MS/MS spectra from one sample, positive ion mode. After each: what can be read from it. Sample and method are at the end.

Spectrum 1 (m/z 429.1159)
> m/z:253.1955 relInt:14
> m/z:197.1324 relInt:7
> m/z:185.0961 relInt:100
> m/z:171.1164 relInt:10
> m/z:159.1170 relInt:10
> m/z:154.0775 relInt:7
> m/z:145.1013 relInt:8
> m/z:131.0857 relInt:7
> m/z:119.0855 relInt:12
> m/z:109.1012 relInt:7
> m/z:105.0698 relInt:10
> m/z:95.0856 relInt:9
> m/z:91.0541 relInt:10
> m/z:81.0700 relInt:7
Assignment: Best ion formula, uncertain: C20H22NaO9+. May be an in-source fragment. Collision energy 50.
Peak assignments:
  81.0700: C6H9+
  91.0541: C7H7+
  95.0856: C7H11+
  105.0698: C8H9+
  109.1012: C8H13+
  119.0855: C9H11+
  131.0857: C10H11+
  145.1013: C11H13+
  159.1170: C12H15+
  171.1164: C13H15+
  185.0961: C13H13O+
  197.1324: C15H17+

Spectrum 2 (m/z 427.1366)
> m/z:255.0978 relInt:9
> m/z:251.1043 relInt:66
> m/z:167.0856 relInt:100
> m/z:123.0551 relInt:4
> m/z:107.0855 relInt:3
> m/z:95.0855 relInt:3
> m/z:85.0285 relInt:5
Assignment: Likely formula C21H24O8 ([M+Na]+, ion C21H24NaO8+). Class: Organooxygen compounds. A better scan would help confirm this. Collision energy 40.
Possible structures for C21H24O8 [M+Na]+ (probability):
  O=C(O)C1OC(OCCOC(c2ccccc2)c2ccccc2)C(O)C(O)C1O (in silico): 12%
  Bisphenol A mono-B-D-glucuronide, CC(C)(c1ccc(O)cc1)c1ccc(OC2OC(C(=O)O)C(O)C(O)C2O)cc1: 12%
  not listed: 76%
Peak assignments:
  85.0285: C4H5O2+
  167.0856: C13H11+
  251.1043: C15H16NaO2+

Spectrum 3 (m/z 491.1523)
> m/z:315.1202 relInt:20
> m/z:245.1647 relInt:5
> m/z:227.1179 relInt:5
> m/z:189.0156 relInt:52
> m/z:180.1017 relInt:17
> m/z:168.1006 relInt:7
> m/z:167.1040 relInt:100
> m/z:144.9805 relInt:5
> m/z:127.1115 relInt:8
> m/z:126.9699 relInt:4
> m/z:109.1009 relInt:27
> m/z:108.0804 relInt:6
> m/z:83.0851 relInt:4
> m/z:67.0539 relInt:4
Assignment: [M+Na]+ of C22H28O11; a weak lead is CCC(CCC(C)=O)COC(=O)c1ccccc1C(=O)OC1OC(C(=O)O)C(O)C(O)C1O or something close to it. Class: Organooxygen compounds. A better scan would help confirm this. Collision energy 50.
Possible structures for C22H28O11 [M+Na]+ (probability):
  CCC(CCC(C)=O)COC(=O)c1ccccc1C(=O)OC1OC(C(=O)O)C(O)C(O)C1O: 32%
  not listed: 68%
Peak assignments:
  67.0539: C5H7+
  109.1009: C8H13+
  127.1115: C8H15O+
  167.1040: C8H16NaO2+
  189.0156: C8H6NaO4+
  315.1202: C16H20NaO5+

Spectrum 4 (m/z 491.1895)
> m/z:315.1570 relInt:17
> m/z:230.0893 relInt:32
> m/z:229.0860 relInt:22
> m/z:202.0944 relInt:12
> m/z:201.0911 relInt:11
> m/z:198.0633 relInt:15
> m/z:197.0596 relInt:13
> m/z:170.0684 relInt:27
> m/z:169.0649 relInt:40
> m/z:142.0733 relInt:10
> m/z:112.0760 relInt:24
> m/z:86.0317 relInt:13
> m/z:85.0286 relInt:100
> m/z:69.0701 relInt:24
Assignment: Likely formula C23H32O10 ([M+Na]+, ion C23H32NaO10+). A better scan would help confirm this. Collision energy 50.
Peak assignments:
  69.0701: C5H9+
  85.0286: C4H5O2+
  169.0649: C12H9O+
  197.0596: C13H9O2+
  201.0911: C13H13O2+
  229.0860: C14H13O3+
  315.1570: C17H24NaO4+

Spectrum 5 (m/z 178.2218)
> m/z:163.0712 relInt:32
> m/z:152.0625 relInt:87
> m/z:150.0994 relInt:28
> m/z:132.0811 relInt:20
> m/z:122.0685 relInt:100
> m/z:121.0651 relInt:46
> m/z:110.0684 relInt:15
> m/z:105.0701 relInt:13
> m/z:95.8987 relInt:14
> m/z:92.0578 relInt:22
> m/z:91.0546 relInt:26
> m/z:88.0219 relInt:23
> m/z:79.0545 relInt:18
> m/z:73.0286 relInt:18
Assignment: No formula scored well. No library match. Collision energy 40.

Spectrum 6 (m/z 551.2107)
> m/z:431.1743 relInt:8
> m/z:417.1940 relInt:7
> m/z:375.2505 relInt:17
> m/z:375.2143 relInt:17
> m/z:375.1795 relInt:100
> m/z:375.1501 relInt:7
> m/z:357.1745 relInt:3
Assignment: Likely formula C25H36O12 ([M+Na]+, ion C25H36NaO12+). Collision energy 30.
Peak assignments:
  375.1501: C13H27O12+
  375.1795: C19H28NaO6+
  375.2143: C20H32NaO5+

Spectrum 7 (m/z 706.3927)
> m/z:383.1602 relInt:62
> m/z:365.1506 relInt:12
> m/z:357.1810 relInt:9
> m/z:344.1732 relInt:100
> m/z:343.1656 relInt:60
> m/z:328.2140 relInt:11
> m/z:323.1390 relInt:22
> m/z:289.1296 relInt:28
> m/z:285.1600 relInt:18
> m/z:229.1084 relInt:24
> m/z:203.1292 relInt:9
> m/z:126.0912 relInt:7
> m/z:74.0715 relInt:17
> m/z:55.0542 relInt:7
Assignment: Small ions: 126.0912 C7H12NO+, 74.0715 C2H8N3+, 55.0542 C4H7+. No formula scored well. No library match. Collision energy 50.

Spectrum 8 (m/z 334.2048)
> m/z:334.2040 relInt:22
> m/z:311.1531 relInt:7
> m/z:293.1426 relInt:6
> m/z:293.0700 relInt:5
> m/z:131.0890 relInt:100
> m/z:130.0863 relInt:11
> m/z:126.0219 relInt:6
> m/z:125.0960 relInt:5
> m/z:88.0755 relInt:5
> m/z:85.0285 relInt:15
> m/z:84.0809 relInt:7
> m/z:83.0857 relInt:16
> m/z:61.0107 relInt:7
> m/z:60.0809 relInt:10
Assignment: Ranked ion formulas (unconfirmed): C16H32NO4S+, score 0.73. Top candidate: [M+H]+ of C16H31NO4S. Under C16H32NO4S+: fragments: 131.0890 C7H15S+, 130.0863 C6H12NO2+, 126.0219 C2H8NO3S+, 125.0960 C8H13O+, 88.0755 C4H10NO+, 85.0285 C4H5O2+, 84.0809 C5H10N+, 83.0857 C6H11+, 61.0107 C2H5S+, 60.0809 C3H10N+. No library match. Collision energy 30.

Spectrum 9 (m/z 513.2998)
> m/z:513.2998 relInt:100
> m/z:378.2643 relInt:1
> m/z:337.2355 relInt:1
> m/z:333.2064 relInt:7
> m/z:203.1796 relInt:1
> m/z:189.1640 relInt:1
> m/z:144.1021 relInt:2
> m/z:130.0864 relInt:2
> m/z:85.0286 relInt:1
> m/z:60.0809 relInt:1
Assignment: Small ions: 144.1021 C7H14NO2+, 130.0864 C6H12NO2+, 85.0286 C4H5O2+, 60.0809 C3H10N+. Often a marker: 85.0286 (the acylcarnitine marker); isomers are possible. No formula scored well. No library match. Collision energy 20.

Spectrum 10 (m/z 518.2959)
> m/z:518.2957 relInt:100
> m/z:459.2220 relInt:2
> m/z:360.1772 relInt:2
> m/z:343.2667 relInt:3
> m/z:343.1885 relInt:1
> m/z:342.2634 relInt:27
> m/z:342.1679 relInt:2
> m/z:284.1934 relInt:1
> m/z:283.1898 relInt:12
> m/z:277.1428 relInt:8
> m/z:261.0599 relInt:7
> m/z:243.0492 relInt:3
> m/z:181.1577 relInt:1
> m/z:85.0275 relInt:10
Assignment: Best ion formula, uncertain: C25H44NO10+. Collision energy 20.

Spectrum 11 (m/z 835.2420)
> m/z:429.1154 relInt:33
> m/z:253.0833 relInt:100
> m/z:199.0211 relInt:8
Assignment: Best ion formula, uncertain: C40H44NaO18+. Collision energy 25.
Possible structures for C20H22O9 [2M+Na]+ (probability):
  Naproxen Glucuronide, COc1ccc2cc(C(C)C(=O)OC3OC(C(=O)O)C(O)C(O)C3O)ccc2c1: 30%
  COc1ccc2cc(C(C)C(=O)OC3C(C(=O)O)OC(O)C(O)C3O)ccc2c1: 5%
  COc1cccc2cc(C(C)C(=O)OC3OC(C(=O)O)C(O)C(O)C3O)ccc12: 3%
  not listed: 62%
Peak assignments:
  199.0211: C6H8NaO6+
  253.0833: C14H14NaO3+
  429.1154: C20H22NaO9+

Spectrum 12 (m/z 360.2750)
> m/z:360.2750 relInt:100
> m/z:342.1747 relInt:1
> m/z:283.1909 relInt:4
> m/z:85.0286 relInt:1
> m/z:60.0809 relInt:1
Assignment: Likely formula C19H37NO5 ([M+H]+, ion C19H38NO5+). Class: Fatty Acyls. Collision energy 15.
Peak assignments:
  60.0809: C3H10N+
  85.0286: C4H5O2+
  283.1909: C16H27O4+
  360.2750: C19H38NO5+ precursor

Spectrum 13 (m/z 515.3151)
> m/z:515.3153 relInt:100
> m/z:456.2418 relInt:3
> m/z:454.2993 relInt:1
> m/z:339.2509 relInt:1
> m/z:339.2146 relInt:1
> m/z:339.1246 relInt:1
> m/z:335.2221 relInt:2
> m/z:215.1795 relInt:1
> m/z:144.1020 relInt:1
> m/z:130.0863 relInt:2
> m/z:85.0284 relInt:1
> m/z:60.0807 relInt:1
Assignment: Precursor loses C3H9N to 456.2418. Small ions: 144.1020 C7H14NO2+, 130.0863 C6H12NO2+, 85.0284 C4H5O2+, 60.0807 C3H10N+. Often a marker: 85.0284 (the acylcarnitine marker); isomers are possible. Ranked ion formulas (unconfirmed): C26H47N2O6S+, score 0.29. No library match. Collision energy 20.

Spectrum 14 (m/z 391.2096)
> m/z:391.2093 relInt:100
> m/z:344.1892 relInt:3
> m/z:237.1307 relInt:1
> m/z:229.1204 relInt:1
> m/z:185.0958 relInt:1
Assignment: Best ion formula, uncertain: C20H32NaO6+. A better scan would help confirm this. Collision energy 20.

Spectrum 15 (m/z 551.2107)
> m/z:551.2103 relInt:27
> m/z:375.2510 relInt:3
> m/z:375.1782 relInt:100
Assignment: Likely formula C25H36O12 ([M+Na]+, ion C25H36NaO12+). Collision energy 15.
Peak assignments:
  375.1782: C19H28NaO6+
  551.2103: C25H36NaO12+ precursor

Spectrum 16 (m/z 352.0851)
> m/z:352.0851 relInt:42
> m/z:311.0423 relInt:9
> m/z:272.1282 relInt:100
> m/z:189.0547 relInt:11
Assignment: Composition C16H18NO6S+; not identified further. A better scan would help confirm this. Collision energy 20.
Peak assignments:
  189.0547: C11H9O3+
  272.1282: C16H18NO3+
  352.0851: C16H18NO6S+ precursor

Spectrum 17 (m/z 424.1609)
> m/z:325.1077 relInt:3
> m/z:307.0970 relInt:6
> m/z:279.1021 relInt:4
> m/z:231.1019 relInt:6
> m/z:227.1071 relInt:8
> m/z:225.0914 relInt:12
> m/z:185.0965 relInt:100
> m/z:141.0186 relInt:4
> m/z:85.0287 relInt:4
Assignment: [M+NH4]+ of C20H22O9; a weak lead is Naproxen Glucuronide, COc1ccc2cc(C(C)C(=O)OC3OC(C(=O)O)C(O)C(O)C3O)ccc2c1 or something close to it. Collision energy 30.
Possible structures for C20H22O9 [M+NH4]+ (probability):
  Naproxen Glucuronide, COc1ccc2cc(C(C)C(=O)OC3OC(C(=O)O)C(O)C(O)C3O)ccc2c1: 54%
  COc1ccc2cc(C(C)C(=O)OC3C(C(=O)O)OC(O)C(O)C3O)ccc2c1: 4%
  not listed: 42%
Peak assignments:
  85.0287: C4H5O2+
  185.0965: C13H13O+
  225.0914: C15H13O2+
  227.1071: C15H15O2+
  231.1019: C14H15O3+
  279.1021: C18H15O3+
  307.0970: C19H15O4+

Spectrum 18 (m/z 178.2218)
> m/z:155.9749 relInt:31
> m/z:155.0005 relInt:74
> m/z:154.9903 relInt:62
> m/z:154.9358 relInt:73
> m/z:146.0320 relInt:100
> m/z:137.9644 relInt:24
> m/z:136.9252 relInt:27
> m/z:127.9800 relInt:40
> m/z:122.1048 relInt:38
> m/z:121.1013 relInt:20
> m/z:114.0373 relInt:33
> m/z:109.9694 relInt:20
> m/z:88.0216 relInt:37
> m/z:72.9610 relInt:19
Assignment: No formula scored well. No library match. Collision energy 20.

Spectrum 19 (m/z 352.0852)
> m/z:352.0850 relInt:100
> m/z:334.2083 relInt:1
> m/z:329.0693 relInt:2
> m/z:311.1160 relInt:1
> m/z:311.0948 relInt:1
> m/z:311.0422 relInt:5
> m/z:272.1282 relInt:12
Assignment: Composition C16H18NO6S+; not identified further. A better scan would help confirm this. Collision energy 10.
Peak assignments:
  272.1282: C16H18NO3+
  352.0850: C16H18NO6S+ precursor

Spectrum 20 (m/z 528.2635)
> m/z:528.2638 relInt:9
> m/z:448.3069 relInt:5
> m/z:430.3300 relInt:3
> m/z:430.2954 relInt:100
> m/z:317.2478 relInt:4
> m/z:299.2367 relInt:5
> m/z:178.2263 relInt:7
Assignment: Best ion formula, uncertain: C26H42NO8S+. Collision energy 10.
Peak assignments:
  299.2367: C21H31O+
  430.2954: C26H40NO4+
  448.3069: C26H42NO5+
  528.2638: C26H42NO8S+ precursor

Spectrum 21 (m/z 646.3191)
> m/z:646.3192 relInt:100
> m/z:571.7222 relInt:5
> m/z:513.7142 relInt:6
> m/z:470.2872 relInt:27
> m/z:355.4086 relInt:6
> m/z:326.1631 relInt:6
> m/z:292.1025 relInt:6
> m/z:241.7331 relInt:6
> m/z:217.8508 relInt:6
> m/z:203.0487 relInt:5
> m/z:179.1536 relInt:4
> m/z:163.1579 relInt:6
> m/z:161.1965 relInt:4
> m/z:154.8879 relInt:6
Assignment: Composition C32H49NNaO11+; not identified further. A better scan would help confirm this. Collision energy 10.

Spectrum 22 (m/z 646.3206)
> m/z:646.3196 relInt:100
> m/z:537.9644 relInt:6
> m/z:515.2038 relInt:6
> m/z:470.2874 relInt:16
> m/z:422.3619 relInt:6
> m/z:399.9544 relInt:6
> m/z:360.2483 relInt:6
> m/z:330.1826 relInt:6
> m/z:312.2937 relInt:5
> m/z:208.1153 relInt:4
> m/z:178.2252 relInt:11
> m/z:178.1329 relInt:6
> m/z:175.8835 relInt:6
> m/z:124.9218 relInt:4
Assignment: Composition C32H49NNaO11+; not identified further. A better scan would help confirm this. Collision energy 10.

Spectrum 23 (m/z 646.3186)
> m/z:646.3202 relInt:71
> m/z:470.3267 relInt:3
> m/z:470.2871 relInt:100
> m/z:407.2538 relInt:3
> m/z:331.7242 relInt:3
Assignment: Likely formula C32H49NO11 ([M+Na]+, ion C32H49NNaO11+). Class: Steroids and steroid derivatives. A better scan would help confirm this. Collision energy 15.
Peak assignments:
  470.2871: C26H41NNaO5+
  646.3202: C32H49NNaO11+ precursor

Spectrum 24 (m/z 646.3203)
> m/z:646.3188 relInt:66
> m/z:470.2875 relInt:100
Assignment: Likely formula C32H49NO11 ([M+Na]+, ion C32H49NNaO11+). Class: Steroids and steroid derivatives. A better scan would help confirm this. Collision energy 15.
Peak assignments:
  470.2875: C26H41NNaO5+
  646.3188: C32H49NNaO11+ precursor

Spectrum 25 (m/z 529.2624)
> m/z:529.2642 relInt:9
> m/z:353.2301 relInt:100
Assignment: Likely formula C24H42O11 ([M+Na]+, ion C24H42NaO11+). Collision energy 25.
Peak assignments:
  353.2301: C18H34NaO5+
  529.2642: C24H42NaO11+ precursor

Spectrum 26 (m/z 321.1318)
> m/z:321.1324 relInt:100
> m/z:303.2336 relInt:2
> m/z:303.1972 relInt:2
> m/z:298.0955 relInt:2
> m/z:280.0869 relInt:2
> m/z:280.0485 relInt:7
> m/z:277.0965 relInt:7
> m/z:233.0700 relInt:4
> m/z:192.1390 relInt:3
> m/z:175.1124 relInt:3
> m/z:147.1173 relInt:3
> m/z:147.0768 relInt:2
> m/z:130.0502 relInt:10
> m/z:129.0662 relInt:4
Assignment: Small ions: 147.1173 C11H15+, 147.0768 C5H11N2O3+, 130.0502 C5H8NO3+, 129.0662 C5H9N2O2+. No formula scored well. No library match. Collision energy 20.

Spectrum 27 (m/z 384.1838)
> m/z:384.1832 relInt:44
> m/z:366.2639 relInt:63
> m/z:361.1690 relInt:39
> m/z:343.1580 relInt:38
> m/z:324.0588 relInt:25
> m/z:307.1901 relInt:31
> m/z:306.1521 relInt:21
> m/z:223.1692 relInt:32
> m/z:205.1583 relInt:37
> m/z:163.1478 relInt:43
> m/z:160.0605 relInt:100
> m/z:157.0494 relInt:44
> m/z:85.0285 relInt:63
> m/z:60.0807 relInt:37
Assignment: Small ions: 160.0605 C6H10NO4+, 85.0285 C4H5O2+, 60.0807 C3H10N+. Often a marker: 85.0285 (the acylcarnitine marker); isomers are possible. No formula scored well. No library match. Collision energy 20.

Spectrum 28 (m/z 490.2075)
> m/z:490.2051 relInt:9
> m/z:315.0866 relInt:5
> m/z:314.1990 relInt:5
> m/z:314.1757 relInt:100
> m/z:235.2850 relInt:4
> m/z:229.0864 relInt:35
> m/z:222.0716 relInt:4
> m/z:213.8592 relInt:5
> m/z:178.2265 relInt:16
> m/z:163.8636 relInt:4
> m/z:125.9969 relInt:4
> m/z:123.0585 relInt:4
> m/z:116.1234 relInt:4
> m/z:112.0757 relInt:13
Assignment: Best ion formula, uncertain: C25H32NO9+. Collision energy 20.
Peak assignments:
  112.0757: C6H10NO+
  229.0864: C14H13O3+
  314.1757: C19H24NO3+
  315.0866: C17H15O6+
  490.2051: C25H32NO9+ precursor

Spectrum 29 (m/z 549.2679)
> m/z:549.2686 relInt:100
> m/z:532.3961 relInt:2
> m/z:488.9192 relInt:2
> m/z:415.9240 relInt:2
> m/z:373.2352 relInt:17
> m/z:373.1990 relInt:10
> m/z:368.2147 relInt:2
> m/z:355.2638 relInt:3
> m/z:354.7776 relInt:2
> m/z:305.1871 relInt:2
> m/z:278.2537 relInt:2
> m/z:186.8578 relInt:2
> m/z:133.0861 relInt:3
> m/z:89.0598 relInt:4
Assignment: Best ion formula, uncertain: C27H42NaO10+. Collision energy 20.
Peak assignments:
  89.0598: C4H9O2+
  133.0861: C6H13O3+
  305.1871: C20H26NaO+
  355.2638: C24H35O2+
  373.1990: C20H30NaO5+
  373.2352: C21H34NaO4+
  549.2686: C27H42NaO10+ precursor

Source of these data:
Species named by the depositors: Homo sapiens
Dataset: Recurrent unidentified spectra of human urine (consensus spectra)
